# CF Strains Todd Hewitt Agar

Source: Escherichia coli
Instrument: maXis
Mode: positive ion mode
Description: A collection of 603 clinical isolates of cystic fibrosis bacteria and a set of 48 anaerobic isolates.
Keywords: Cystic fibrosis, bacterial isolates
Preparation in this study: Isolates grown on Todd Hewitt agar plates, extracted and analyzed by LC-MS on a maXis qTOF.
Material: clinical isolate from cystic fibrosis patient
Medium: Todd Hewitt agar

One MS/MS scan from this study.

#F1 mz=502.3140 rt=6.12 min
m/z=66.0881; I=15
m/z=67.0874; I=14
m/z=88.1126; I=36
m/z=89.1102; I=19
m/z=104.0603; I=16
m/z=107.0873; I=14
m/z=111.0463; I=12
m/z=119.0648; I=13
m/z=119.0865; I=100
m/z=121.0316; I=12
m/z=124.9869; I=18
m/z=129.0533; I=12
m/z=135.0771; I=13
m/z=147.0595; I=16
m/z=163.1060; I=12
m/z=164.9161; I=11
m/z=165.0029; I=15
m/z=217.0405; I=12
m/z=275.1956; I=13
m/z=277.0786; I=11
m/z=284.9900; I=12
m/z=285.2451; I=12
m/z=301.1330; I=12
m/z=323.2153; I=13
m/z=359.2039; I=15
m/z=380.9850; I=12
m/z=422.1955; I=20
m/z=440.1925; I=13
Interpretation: Tentative composition C27H45NNaO6+. Much of the strong signal is not assigned to this ion.
